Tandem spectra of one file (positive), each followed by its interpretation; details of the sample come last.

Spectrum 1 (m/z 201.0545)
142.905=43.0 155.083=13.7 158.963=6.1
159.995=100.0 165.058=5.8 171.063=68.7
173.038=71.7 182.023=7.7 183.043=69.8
Best ion formula, uncertain: C12H9O3+. May be an in-source fragment. Much of the strong signal is not assigned to this ion. Retention 234 s.

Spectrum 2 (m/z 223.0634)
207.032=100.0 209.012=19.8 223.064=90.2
Reads as siloxane background ion. Retention 314 s.

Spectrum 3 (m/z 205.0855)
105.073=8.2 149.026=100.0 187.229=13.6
Composition C12H13O3+; not identified further. A better scan would help confirm this. Much of the strong signal is not assigned to this ion. Retention 350 s.

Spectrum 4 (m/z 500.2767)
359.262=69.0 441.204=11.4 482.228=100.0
Best ion formula, uncertain: C25H43NO7P+. A better scan would help confirm this. Much of the strong signal is not assigned to this ion. Retention 367 s.

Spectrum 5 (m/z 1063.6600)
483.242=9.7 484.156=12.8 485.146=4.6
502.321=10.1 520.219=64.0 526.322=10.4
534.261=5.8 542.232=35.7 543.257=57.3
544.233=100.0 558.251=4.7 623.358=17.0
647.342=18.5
Best ion formula, uncertain: C52H100N2NaO14P2+. The selected precursor is its M+2 isotope peak. Retention 413 s.

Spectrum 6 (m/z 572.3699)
184.016=100.0 [C7H7NO3P+] 554.349=90.7
Best ion formula, uncertain: C30H55NO7P+. Retention 447 s.

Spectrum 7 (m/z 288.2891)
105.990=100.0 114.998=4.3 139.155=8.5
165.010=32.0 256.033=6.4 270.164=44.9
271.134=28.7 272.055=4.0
Best ion formula, uncertain: C17H38NO2+. Retention 462 s.

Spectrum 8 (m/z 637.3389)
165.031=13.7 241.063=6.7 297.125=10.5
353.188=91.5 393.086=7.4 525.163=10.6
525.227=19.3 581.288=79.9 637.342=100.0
Candidate ion formulas, none certain: C36H50N2O6P+ 0.11. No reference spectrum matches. Retention 556 s.

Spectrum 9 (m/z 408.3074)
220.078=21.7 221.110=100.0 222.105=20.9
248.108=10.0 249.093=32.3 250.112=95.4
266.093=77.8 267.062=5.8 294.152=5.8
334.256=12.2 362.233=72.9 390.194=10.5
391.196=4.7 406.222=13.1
Best ion formula, uncertain: C22H43NNaO4+. This ion alone may not settle the call. Much of the strong signal is not assigned to this ion. Retention 584 s.

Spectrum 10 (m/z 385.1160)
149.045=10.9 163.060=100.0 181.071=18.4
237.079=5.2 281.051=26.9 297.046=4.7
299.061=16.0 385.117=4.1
By mass alone: 163.060 C6H11O5+, 149.045 C5H9O5+. Commonly read as 163.060 (hexose oxonium), though other structures fit. Formula: undetermined. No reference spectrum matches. Retention 601 s.

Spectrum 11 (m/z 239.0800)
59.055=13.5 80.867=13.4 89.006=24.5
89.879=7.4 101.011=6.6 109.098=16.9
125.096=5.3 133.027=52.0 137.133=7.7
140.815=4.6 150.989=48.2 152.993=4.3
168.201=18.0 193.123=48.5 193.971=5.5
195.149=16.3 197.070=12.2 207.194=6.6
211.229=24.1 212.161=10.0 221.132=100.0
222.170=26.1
Neutral losses: C2H2O to 197.070. Formula: undetermined. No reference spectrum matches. Retention 603 s.

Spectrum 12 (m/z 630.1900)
207.052=8.7 [C8H7N4O3+] 209.058=8.2 223.050=39.8 [C13H7N2O2+]
224.062=12.0 225.011=24.4 355.225=12.5 [C21H29N3O2+•]
356.221=15.3 [C22H30NO3+] 357.141=44.6 371.210=42.8
372.117=36.4 [C17H27BrNO3+] 373.100=100.0 [C17H26BrO4+] 445.211=24.4
446.135=15.7 [C26H27BrN2+•] 447.116=43.5 494.062=9.5
510.317=7.7 570.437=10.6 594.463=16.9
595.190=54.7 611.781=11.5 612.519=21.7
613.383=18.9
Best ion formula, uncertain: C29H37BrN5O6+. A better scan would help confirm this. Retention 606 s.

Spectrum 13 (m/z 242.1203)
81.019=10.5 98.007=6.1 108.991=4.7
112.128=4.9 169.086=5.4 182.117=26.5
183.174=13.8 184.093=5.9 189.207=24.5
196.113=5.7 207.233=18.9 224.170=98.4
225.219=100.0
Best ion formula, uncertain: C12H20NO2S+. A better scan would help confirm this. Much of the strong signal is not assigned to this ion. Retention 614 s.

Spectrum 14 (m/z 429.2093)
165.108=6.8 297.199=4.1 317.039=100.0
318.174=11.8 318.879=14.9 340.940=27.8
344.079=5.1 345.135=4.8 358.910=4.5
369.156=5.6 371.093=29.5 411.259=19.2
Best ion formula, uncertain: C20H38NaO4S2+. This ion alone may not settle the call. Much of the strong signal is not assigned to this ion. Retention 685 s.

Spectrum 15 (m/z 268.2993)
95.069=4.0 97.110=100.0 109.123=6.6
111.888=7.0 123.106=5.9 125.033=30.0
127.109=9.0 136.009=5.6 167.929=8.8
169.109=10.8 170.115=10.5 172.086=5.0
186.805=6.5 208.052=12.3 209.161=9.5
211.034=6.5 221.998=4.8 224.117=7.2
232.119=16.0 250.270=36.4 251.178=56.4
Best ion formula, uncertain: C18H38N+. Much of the strong signal is not assigned to this ion. Retention 716 s.

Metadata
Species: Homo sapiens
Acquired on: LTQ Velos ETD
Clinical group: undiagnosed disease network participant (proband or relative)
Method: LC-MS/MS lipidomics positive mode
Material: blood plasma
Study: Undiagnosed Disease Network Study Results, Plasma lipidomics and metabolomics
